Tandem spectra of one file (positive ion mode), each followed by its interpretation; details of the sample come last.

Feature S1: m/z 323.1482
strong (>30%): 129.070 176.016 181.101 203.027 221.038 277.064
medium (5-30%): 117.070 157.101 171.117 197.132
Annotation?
Ion formula probably C17H23O6+. Likely class: Prenol lipids. (p = 0.57). tR 3.8 min.
Fragment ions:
197.132 C15H17+ loss of C2H6O6
181.101 C14H13+ loss of C3H10O6
171.117 C13H15+ loss of C4H8O6
157.101 C12H13+ loss of C5H10O6
129.070 C10H9+ loss of C7H14O6
117.070 C9H9+

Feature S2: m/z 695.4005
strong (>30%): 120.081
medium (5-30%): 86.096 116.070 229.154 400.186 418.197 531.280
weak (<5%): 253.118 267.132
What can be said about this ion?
Small ions: 120.081 C8H10N+, 116.070 C5H10NO2+, 86.096 C5H12N+. Often a marker: 120.081 (phenylalanine immonium); isomers are possible. tR 3.7 min.

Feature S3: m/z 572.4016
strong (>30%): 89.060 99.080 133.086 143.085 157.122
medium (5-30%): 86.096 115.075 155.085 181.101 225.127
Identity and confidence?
Small ions: 155.085 C12H11+, 143.085 C11H11+, 89.060 C4H9O2+, 86.096 C5H12N+. Often a marker: 89.060 (polyethylene glycol unit), 86.096 (leucine or isoleucine immonium); isomers are possible. tR 4.0 min.

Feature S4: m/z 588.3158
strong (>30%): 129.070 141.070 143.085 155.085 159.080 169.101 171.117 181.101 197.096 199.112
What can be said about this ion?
Ion formula probably C32H46NO9+. (p = 0.59). tR 4.0 min.
Fragment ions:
199.112 C14H15O+
197.096 C14H13O+
181.101 C14H13+
171.117 C13H15+
169.101 C13H13+
159.080 C11H11O+
155.085 C12H11+
143.085 C11H11+
141.070 C11H9+
129.070 C10H9+

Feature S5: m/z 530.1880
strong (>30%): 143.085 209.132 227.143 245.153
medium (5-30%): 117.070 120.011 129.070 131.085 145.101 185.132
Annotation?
Candidate ion formulas, none certain: C23H32NO13+ 0.76. If right, neutral C23H28O13, [M+NH4]+. Under C23H32NO13+: peaks explained: 245.153 C16H21O2+, 227.143 C16H19O+, 209.132 C16H17+, 185.132 C14H17+, 145.101 C11H13+, 143.085 C11H11+, 131.085 C10H11+, 129.070 C10H9+, 117.070 C9H9+. tR 4.0 min.

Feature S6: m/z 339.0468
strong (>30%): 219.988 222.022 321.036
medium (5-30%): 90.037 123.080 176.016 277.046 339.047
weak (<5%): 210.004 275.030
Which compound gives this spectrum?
Ion formula probably C14H15N2O4S2+. (p = 0.61). tR 3.8 min.
Fragment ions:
339.047 C14H15N2O4S2+ precursor
321.036 C14H13N2O3S2+ loss of H2O
277.046 C13H13N2OS2+ loss of CH2O3
222.022 C10H8NO3S+ loss of C4H7NOS
219.988 C10H6NOS2+ loss of C4H9NO3
210.004 C9H8NOS2+ loss of C5H7NO3
176.016 C9H6NOS+ loss of C5H9NO3S
123.080 C8H11O+
90.037 C3H8NS+

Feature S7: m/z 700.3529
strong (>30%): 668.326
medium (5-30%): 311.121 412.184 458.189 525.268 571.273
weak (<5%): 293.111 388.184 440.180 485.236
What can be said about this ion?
Candidate ion formulas, none certain: C43H50F3NO2P+ 0.85. If right, neutral C43H49F3NO2P, [M+H]+. Neutral losses: CH4O to 668.326. tR 3.6 min.

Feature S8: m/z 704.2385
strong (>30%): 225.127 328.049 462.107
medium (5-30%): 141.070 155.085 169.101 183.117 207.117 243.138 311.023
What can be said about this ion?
Candidate ion formulas, none certain: C30H42NO18+ 0.83. If right, neutral C30H38O18, [M+NH4]+. Under C30H42NO18+: fragment formulas: 462.107 C14H24NO16+, 328.049 C9H14NO12+, 243.138 C16H19O2+, 225.127 C16H17O+, 207.117 C16H15+, 183.117 C14H15+, 169.101 C13H13+, 155.085 C12H11+, 141.070 C11H9+. tR 3.9 min.

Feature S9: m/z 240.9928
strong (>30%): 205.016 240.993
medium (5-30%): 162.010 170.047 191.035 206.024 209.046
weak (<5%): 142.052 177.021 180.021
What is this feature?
Ion C10H7Cl2N2O+, likely [M+H]+ of C10H6Cl2N2O; structure open. (p = 0.83). tR 3.7 min.
Fragment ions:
240.993 C10H7Cl2N2O+ precursor
206.024 C10H7ClN2O+•
205.016 C10H6ClN2O+ loss of HCl
180.021 C9H7ClNO+ loss of CClN
177.021 C9H6ClN2+ loss of CHClO
162.010 C9H5ClN+ loss of CH2ClNO

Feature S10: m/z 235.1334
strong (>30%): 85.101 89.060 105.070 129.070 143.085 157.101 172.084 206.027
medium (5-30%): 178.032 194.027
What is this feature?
Ion formula probably C14H19O3+. (p = 0.84). tR 3.8 min.
Fragment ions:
157.101 C12H13+ loss of C2H6O3
143.085 C11H11+ loss of C3H8O3
129.070 C10H9+ loss of C4H10O3
105.070 C8H9+ loss of C6H10O3
85.101 C6H13+ loss of C8H6O3

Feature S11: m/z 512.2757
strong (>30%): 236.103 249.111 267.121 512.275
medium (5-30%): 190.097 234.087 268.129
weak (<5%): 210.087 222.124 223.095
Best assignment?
Candidate ion formulas, none certain: C28H38N3O6+ 0.41. tR 3.7 min.

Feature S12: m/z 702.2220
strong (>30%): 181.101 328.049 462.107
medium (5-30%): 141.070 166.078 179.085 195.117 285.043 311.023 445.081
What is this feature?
Candidate ion formulas, none certain: C34H40NO13S+ 0.41; C30H40NO18+ 0.25. Small ions: 141.070 C11H9+. tR 3.8 min.

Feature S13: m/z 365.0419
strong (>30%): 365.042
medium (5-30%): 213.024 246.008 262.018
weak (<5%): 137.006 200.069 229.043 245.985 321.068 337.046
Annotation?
Neutral losses: CO to 337.046. tR 3.9 min.

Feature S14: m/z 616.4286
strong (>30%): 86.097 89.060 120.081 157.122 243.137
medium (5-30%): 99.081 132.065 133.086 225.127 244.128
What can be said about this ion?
Small ions: 157.122 C9H17O2+, 133.086 C6H13O3+, 132.065 C5H10NO3+, 120.081 C8H10N+, 99.081 C6H11O+, 89.060 C4H9O2+, 86.097 C5H12N+. Often a marker: 133.086 (polyethylene glycol unit), 120.081 (phenylalanine immonium), 89.060 (polyethylene glycol unit); isomers are possible. tR 4.0 min.

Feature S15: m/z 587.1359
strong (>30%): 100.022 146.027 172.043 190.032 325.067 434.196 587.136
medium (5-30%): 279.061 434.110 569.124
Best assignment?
Candidate ion formulas, none certain: C24H31N2O11S2+ 0.10. Neutral losses: H2O to 569.124. tR 3.7 min.

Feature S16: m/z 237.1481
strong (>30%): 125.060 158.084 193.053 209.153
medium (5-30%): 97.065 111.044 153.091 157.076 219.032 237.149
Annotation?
Ion formula probably C14H21O3+. tR 3.7 min.

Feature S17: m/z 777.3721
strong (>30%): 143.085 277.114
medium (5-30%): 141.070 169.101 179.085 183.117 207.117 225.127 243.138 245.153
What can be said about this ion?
Small ions: 169.101 C13H13+, 143.085 C11H11+, 141.070 C11H9+. tR 3.9 min.

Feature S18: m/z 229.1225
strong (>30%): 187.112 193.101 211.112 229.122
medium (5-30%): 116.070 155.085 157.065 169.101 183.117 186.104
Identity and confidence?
Neutral losses: H2O to 211.112, 2 H2O to 193.101, C2H2O to 187.112, CH2O2 to 183.117. Small ions: 169.101 C13H13+, 155.085 C12H11+. tR 3.9 min.

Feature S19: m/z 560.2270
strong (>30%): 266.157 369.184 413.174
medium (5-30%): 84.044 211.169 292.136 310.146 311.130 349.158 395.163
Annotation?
Ion formula probably C24H38N3O10S+. (p = 0.77). tR 3.7 min.
Fragment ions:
413.174 C19H29N2O6S+ loss of C5H9NO4
395.163 C19H27N2O5S+ loss of C5H11NO5
369.184 C18H29N2O4S+ loss of C6H9NO6
349.158 C18H25N2O3S+
311.130 C16H23O4S+
310.146 C16H24NO3S+
292.136 C16H22NO2S+
266.157 C15H24NOS+
211.169 C13H23O2+
84.044 C4H6NO+

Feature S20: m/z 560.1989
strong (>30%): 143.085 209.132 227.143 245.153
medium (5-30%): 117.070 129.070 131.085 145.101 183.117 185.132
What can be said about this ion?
Candidate ion formulas, none certain: C24H34NO14+ 0.55. If right, neutral C24H30O14, [M+NH4]+. Under C24H34NO14+: fragment formulas: 245.153 C16H21O2+, 227.143 C16H19O+, 209.132 C16H17+, 185.132 C14H17+, 183.117 C14H15+, 145.101 C11H13+, 143.085 C11H11+, 131.085 C10H11+, 129.070 C10H9+, 117.070 C9H9+. tR 4.0 min.

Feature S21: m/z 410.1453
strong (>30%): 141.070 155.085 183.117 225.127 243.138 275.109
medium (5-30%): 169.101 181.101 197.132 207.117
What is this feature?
Candidate ion formulas, none certain: C20H28NO4S2+ 0.21. Small ions: 169.101 C13H13+, 155.085 C12H11+, 141.070 C11H9+. tR 3.7 min.

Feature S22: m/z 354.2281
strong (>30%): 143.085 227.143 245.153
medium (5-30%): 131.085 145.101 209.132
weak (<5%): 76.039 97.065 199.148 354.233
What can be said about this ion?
Ion formula probably C19H32NO5+. This spectrum alone may not be enough to confirm it. (p = 0.54). tR 3.9 min.
Fragment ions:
245.153 C16H21O2+ loss of C3H11NO3
227.143 C16H19O+ loss of C3H13NO4
209.132 C16H17+ loss of C3H15NO5
145.101 C11H13+
143.085 C11H11+
131.085 C10H11+

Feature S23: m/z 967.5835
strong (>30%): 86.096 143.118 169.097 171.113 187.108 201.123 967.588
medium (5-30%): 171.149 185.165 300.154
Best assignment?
Small ions: 86.096 C5H12N+. Often a marker: 86.096 (leucine or isoleucine immonium); isomers are possible. tR 4.1 min.

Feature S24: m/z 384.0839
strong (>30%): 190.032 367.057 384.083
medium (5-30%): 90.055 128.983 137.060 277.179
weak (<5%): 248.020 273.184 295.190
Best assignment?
Ion formula probably C19H18N3O2S2+. (p = 0.52). tR 3.9 min.
Fragment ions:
384.083 C19H18N3O2S2+ precursor
367.057 C19H15N2O2S2+ loss of NH3
248.020 C12H10NOS2+ loss of C7H8N2O
190.032 C10H8NOS+ loss of C9H10N2OS
137.060 C8H9O2+
128.983 C5H5S2+
90.055 C3H8NO2+

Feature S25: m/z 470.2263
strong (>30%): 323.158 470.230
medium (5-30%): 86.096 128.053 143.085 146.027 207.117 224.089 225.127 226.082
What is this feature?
Small ions: 143.085 C11H11+, 86.096 C5H12N+. Often a marker: 86.096 (leucine or isoleucine immonium); isomers are possible. tR 3.9 min.

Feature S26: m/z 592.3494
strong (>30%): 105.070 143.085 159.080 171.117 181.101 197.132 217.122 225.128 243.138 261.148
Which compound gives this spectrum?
Ion formula probably C32H50NO9+. (p = 0.57). tR 4.0 min.
Fragment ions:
261.148 C16H21O3+
243.138 C16H19O2+
225.128 C16H17O+
217.122 C14H17O2+
197.132 C15H17+
181.101 C14H13+
171.117 C13H15+
159.080 C11H11O+
143.085 C11H11+
105.070 C8H9+

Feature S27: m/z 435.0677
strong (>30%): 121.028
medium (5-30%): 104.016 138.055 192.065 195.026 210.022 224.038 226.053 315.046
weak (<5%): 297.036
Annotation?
Candidate ion formulas, none certain: C19H19N2O6S2+ 0.47. tR 4.1 min.

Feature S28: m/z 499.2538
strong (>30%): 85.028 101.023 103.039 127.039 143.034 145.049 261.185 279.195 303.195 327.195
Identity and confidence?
Small ions: 103.039 C4H7O3+, 101.023 C4H5O3+, 85.028 C4H5O2+. tR 4.0 min.

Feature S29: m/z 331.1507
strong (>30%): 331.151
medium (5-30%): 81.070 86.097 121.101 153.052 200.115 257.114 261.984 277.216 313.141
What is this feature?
Neutral losses: H2O to 313.141. Small ions: 121.101 C9H13+, 86.097 C5H12N+, 81.070 C6H9+. Often a marker: 86.097 (leucine or isoleucine immonium); isomers are possible. tR 3.8 min.

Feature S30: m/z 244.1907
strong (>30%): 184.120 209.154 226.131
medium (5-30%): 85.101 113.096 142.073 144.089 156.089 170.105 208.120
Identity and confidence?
Composition C13H26NO3+; not identified further. Some main peaks are unassigned, so the spectrum may be mixed. tR 4.0 min.

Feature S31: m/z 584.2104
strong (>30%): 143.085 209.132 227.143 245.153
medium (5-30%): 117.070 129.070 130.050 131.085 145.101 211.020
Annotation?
Small ions: 145.101 C11H13+, 143.085 C11H11+, 131.085 C10H11+, 130.050 C5H8NO3+, 129.070 C10H9+, 117.070 C9H9+. tR 3.7 min.

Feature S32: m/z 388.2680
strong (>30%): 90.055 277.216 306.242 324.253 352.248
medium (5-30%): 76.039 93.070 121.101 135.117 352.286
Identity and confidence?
Ion formula probably C20H38NO6+. (p = 0.78). tR 4.0 min.
Fragment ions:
352.248 C20H34NO4+ loss of 2 H2O
324.253 C19H34NO3+ loss of CH2O2 + H2O
306.242 C19H32NO2+ loss of CH6O4
277.216 C18H29O2+ loss of C2H9NO4
135.117 C10H15+
121.101 C9H13+
93.070 C7H9+
90.055 C3H8NO2+
76.039 C2H6NO2+

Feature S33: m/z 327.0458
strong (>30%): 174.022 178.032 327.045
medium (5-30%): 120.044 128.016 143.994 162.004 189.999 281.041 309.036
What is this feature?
Tentatively O=C(NC(CS)C(=O)O)C1CSC(c2ccccc2O)=N1 or a related isomer (C13H14N2O4S2, [M+H]+). Likely class: Carboxylic acids and derivatives. (p = 0.50). tR 3.8 min.
Fragment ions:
327.045 C13H15N2O4S2+ precursor
309.036 C13H13N2O3S2+ loss of H2O
281.041 C12H13N2O2S2+ loss of CH2O2
189.999 C6H8NO2S2+ loss of C7H7NO2
178.032 C9H8NOS+ loss of C4H7NO3S
174.022 C6H8NO3S+ loss of C7H7NOS
162.004 C5H8NOS2+ loss of C8H7NO3
143.994 C5H6NS2+ loss of C8H9NO4
128.016 C5H6NOS+ loss of C8H9NO3S
120.044 C7H6NO+
Possible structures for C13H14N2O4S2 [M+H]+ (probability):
0.37 O=C(NC(CS)C(=O)O)C1CSC(c2ccccc2O)=N1
0.63 none of these

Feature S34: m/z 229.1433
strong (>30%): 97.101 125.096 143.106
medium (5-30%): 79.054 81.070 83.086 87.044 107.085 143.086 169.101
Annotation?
Ion C12H21O4+, likely [M+H]+ of C12H20O4; structure open. (p = 0.71). tR 3.7 min.
Fragment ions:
143.106 C8H15O2+ loss of C4H6O2
143.086 C11H11+ loss of CH10O4
125.096 C8H13O+ loss of C4H8O3
107.085 C8H11+ loss of C4H10O4
97.101 C7H13+ loss of C5H8O4
87.044 C4H7O2+ loss of C8H14O2
83.086 C6H11+ loss of C6H10O4
81.070 C6H9+ loss of C6H12O4
79.054 C6H7+ loss of C6H14O4
Possible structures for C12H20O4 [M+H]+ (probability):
0.29 1,5-dioxacyclotetradecane-6,14-dione, O=C1CCCCCCCC(=O)OCCCO1
0.13 2-methyl-1,4-dioxacyclotridecane-5,13-dione, CC1COC(=O)CCCCCCCC(=O)O1
0.58 none of these

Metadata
Species: Pseudomonas
Instrument: Q Exactive
Run details: fraction: 3
Title: Fractions Pseudomonas
Keywords: Bioactivity guided fractionation
MassIVE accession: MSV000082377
